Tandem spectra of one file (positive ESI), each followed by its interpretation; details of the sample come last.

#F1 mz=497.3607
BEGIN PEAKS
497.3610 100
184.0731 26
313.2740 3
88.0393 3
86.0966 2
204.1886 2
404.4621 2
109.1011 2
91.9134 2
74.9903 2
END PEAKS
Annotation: By mass alone: 109.1011 C8H13+, 88.0393 C3H6NO2+, 86.0966 C5H12N+. tR 6.1 min.

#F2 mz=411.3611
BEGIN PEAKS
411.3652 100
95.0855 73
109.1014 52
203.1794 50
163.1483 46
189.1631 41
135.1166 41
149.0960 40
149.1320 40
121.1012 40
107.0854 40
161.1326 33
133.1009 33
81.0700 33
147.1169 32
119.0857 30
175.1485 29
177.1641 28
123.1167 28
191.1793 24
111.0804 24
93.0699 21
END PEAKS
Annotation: Candidate ion formulas, none certain: C29H47O+, score 0.89. Assuming C29H47O+: assigned ions: 203.1794 C15H23+, 191.1793 C14H23+, 189.1631 C14H21+, 177.1641 C13H21+, 175.1485 C13H19+, 163.1483 C12H19+, 161.1326 C12H17+, 149.1320 C11H17+, 149.0960 C10H13O+, 147.1169 C11H15+, 135.1166 C10H15+, 133.1009 C10H13+, 123.1167 C9H15+, 121.1012 C9H13+, 119.0857 C9H11+, 111.0804 C7H11O+, 109.1014 C8H13+, 107.0854 C8H11+, 95.0855 C7H11+, 93.0699 C7H9+, 81.0700 C6H9+. tR 6.1 min.

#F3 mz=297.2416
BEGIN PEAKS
95.0855 100 [C7H11+]
81.0700 89 [C6H9+]
279.2314 75 [C18H31O2+ loss of H2O]
109.1012 63 [C8H13+]
67.0546 60 [C5H7+]
69.0702 33 [C5H9+]
121.1014 31 [C9H13+]
123.1167 29 [C9H15+]
297.2412 29 [C18H33O3+ (precursor)]
135.1168 28 [C10H15+]
107.0856 28 [C8H11+]
261.2198 27
93.0700 25 [C7H9+]
97.1013 18 [C7H13+]
147.1169 16 [C11H15+]
83.0856 16 [C6H11+]
243.2105 13 [C18H27+ loss of 3 H2O]
79.0544 13 [C6H7+]
149.1328 13 [C11H17+]
55.0547 12 [C4H7+]
161.1322 12 [C12H17+]
137.1327 7 [C10H17+]
END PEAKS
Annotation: A weak lead: FA 18:1;O2, C18H34O4, [M+H-H2O]+. Confidence 0.55. tR 6.2 min.

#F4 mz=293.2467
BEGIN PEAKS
95.0855 100 [C7H11+]
81.0700 89 [C6H9+]
109.1011 52 [C8H13+]
67.0546 51 [C5H7+]
293.2474 31 [C19H33O2+ (precursor)]
123.1167 26 [C9H15+]
137.1326 17 [C10H17+]
121.1013 15 [C9H13+]
261.2212 14 [C18H29O+ loss of CH4O]
107.0857 14 [C8H11+]
135.1164 12 [C10H15+]
243.2103 12 [C18H27+ loss of CH6O2]
149.0958 12 [C10H13O+]
93.0699 11 [C7H9+]
125.0962 11 [C8H13O+]
55.0547 11 [C4H7+]
69.0701 10 [C5H9+]
79.0543 10 [C6H7+]
97.1010 10 [C7H13+]
83.0856 10 [C6H11+]
275.2000 9
131.0854 8 [C10H11+]
END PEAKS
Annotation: A weak lead: FA 18:3 methyl ester, C19H32O2, [M+H]+. Confidence 0.84. tR 6.2 min.

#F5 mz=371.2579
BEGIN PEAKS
371.2577 100 [C24H35O3+ (precursor)]
235.1696 33 [C15H23O2+]
81.0705 18 [C6H9+]
95.0856 12 [C7H11+]
147.1166 9 [C11H15+]
60.0449 9
91.9136 8
161.0963 7 [C11H13O+]
278.2828 6
200.8894 6
107.0855 6 [C8H11+]
109.1014 6 [C8H13+]
83.0497 5 [C5H7O+]
97.0648 5 [C6H9O+]
67.0546 5 [C5H7+]
END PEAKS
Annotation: Best ion formula, uncertain: C24H35O3+. Confidence 0.83. tR 6.2 min.

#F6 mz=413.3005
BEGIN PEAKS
145.0608 100 [C5H9N2O3+]
116.0340 18 [C4H6NO3+]
413.3010 10 [C22H41N2O5+ (precursor)]
395.2921 6 [C22H39N2O4+ loss of H2O]
95.0855 2
146.0642 2
END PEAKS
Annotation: Ion C22H41N2O5+, likely [M+H-H2O]+ of C22H42N2O6; structure open. A better scan would help confirm this. Confidence 0.74. tR 6.3 min.
Chance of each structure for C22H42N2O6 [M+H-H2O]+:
  N-3-hydroxy-13-methyl-hexadecanoyl glycyl-serine, CC(C)CCCCCCCCCCCC(O)CC(=O)NCC(=O)NC(CO)C(=O)O 6%
  CCCCCCCCCCCCCCC(O)CC(=O)NCC(=O)NC(CO)C(=O)O (in silico) 4%
  none of these 90%

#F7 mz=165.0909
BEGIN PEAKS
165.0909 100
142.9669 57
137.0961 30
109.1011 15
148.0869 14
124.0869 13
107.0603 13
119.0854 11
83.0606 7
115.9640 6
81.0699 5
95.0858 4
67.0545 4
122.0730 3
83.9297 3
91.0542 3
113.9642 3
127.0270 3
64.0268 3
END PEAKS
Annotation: Composition C10H13O2+; not identified further. tR 6.3 min.

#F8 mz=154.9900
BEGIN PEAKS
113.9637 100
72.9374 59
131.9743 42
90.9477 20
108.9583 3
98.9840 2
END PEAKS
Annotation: Likely inorganic or metal-containing ion. Confidence 0.80. tR 6.3 min.

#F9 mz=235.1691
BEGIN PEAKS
235.1693 100 [C15H23O2+ (precursor)]
179.1067 24 [C11H15O2+ loss of C4H8]
57.0704 20 [C4H9+]
171.1168 6 [C13H15+ loss of C2H8O2]
217.1223 3
101.8606 2
END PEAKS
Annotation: Ion C15H23O2+, likely [M+H]+ of C15H22O2; structure open. Confidence 0.89. tR 6.3 min.
Chance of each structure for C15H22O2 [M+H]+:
  3,5-Ditert-butyl-4-hydroxybenzaldehyde, CC(C)(C)c1cc(C=O)cc(C(C)(C)C)c1O 32%
  3,5-Di-tert-butylsalicylaldehyde, CC(C)(C)c1cc(C=O)c(O)c(C(C)(C)C)c1 10%
  none of these 58%

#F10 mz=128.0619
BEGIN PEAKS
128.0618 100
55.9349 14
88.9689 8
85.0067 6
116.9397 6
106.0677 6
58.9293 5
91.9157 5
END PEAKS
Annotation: Likely inorganic or metal-containing ion. A better scan would help confirm this. Confidence 0.77. tR 6.4 min.

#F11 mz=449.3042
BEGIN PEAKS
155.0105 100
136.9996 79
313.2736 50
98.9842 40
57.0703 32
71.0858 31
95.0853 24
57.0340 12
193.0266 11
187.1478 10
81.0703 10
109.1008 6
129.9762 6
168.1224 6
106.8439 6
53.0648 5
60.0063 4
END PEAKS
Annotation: Composition C30H41O3+; not identified further. A better scan would help confirm this. Much of the strong signal is not assigned to this ion. tR 6.4 min.

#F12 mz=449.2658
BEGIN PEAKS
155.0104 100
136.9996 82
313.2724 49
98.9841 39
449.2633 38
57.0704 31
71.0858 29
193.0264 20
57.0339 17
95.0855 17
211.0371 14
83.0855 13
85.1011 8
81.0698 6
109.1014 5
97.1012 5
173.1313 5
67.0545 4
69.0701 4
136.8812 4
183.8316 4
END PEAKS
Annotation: By mass alone: 109.1014 C8H13+, 97.1012 C7H13+, 95.0855 C7H11+, 85.1011 C6H13+, 83.0855 C6H11+, 81.0698 C6H9+, 71.0858 C5H11+, 57.0704 C4H9+, 57.0339 C3H5O+. Candidate ion formulas, none certain: C22H42O7P+, score 0.37. tR 6.4 min.

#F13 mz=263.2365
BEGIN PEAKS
263.2370 100 [C18H31O+ (precursor)]
81.0700 67 [C6H9+]
95.0856 67 [C7H11+]
245.2260 45 [C18H29+ loss of H2O]
109.1012 40 [C8H13+]
67.0546 33 [C5H7+]
121.1012 28 [C9H13+]
133.1011 21 [C10H13+]
135.1164 20 [C10H15+]
93.0700 20 [C7H9+]
149.1325 19 [C11H17+]
123.1169 18 [C9H15+]
57.0704 17 [C4H9+]
107.0856 16 [C8H11+]
161.1325 13 [C12H17+]
147.1167 11 [C11H15+]
69.0702 10 [C5H9+]
119.0856 10 [C9H11+]
83.0857 10 [C6H11+]
137.1324 9 [C10H17+]
79.0544 9 [C6H7+]
163.1480 8 [C12H19+]
END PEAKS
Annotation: Composition C18H31O+; not identified further. Class: Fatty Acyls. Confidence 1.00. tR 6.4 min.

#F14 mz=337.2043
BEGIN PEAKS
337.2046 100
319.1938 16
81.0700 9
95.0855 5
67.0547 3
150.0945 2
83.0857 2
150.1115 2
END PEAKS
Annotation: Losses from the precursor: H2O to 319.1938. By mass alone: 95.0855 C7H11+, 83.0857 C6H11+, 81.0700 C6H9+, 67.0547 C5H7+. Candidate ion formulas, none certain: C17H29N4OS+, score 0.46. tR 6.5 min.

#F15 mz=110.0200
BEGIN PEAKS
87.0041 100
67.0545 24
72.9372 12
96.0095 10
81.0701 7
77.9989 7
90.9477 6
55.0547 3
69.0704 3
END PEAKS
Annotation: Not annotated. tR 6.5 min.

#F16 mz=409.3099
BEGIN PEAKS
149.0961 100 [C10H13O+]
83.0493 38 [C5H7O+]
109.1013 20 [C8H13+]
95.0858 20 [C7H11+]
409.3089 18 [C28H41O2+ (precursor)]
107.0855 17 [C8H11+]
119.0851 9 [C9H11+]
121.1012 9 [C9H13+]
201.1644 8 [C15H21+]
133.1017 8 [C10H13+]
55.0547 8 [C4H7+]
325.2526 7 [C23H33O+ loss of C5H8O]
147.1165 7 [C11H15+]
187.1484 7 [C14H19+]
157.1012 7 [C12H13+]
149.1330 7 [C11H17+]
161.1323 6 [C12H17+]
145.1009 6 [C11H13+]
81.0701 6 [C6H9+]
159.1167 6 [C12H15+]
313.2129 5
191.1442 5
END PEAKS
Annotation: Best ion formula, uncertain: C28H41O2+. Confidence 0.75. tR 6.5 min.

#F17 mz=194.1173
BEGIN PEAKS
194.1176 100 [C11H16NO2+ (precursor)]
135.0440 64 [C8H7O2+ loss of C3H9N]
58.0656 18 [C3H8N+]
71.9521 3
111.9682 3
148.9771 3
107.0490 2
129.9786 2
130.9884 2
139.9819 2
130.9671 2
94.9758 1
53.9939 1
END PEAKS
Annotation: Composition C11H16NO2+; not identified further. A better scan would help confirm this. Confidence 0.97. tR 6.5 min.
Chance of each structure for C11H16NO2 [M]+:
  (4-carboxyphenyl)methyl-trimethylazanium, C[N+](C)(C)Cc1ccc(C(=O)O)cc1 47%
  none of these 53%

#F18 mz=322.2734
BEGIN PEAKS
62.0605 100 [C2H8NO+]
322.2740 23 [C20H36NO2+ (precursor)]
95.0855 11 [C7H11+]
81.0702 10 [C6H9+]
109.1013 6 [C8H13+]
107.0855 5 [C8H11+]
305.2476 4 [C20H33O2+ loss of NH3]
123.1169 4
121.1012 3
159.1169 3
261.2201 3
243.2127 3
67.0545 3
149.1315 3
179.1924 2
133.1017 2
216.0343 2
END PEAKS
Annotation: A weak lead: NAE 18:3, C20H35NO2, [M+H]+. Confidence 0.95. tR 6.5 min.

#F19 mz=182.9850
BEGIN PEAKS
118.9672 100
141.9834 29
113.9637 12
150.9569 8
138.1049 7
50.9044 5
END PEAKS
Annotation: Likely inorganic or metal-containing ion. Confidence 0.80. tR 6.5 min.

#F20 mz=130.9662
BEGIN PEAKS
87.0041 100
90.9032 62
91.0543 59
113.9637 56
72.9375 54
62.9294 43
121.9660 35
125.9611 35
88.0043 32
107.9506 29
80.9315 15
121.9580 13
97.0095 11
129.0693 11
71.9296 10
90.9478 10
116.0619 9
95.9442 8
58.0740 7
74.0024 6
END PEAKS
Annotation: Likely inorganic or metal-containing ion. Confidence 0.80. tR 6.6 min.

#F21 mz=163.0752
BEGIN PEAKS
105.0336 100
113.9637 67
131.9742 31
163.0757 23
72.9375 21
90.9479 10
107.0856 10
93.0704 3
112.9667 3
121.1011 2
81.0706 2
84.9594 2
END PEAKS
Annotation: Composition C10H11O2+; not identified further. Much of the strong signal is not assigned to this ion. tR 6.6 min.

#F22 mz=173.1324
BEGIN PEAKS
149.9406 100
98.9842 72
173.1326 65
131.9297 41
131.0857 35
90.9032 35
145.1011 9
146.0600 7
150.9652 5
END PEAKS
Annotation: Composition C13H17+; not identified further. A better scan would help confirm this. Much of the strong signal is not assigned to this ion. tR 6.6 min.

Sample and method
Organism: Mus musculus
Mass spectrometer: Q Exactive
Treatment: vehicle (borate-buffered saline)
Material: feces
Setting: chronic disruption of rhythms
Method: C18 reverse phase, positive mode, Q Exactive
Social defeat: SHC
Latitude and longitude as deposited: 40.10 N, 107.25 W
Time: day 48
Strain: C57BL/6N
Dataset: ONR Primary - Stool
Accession: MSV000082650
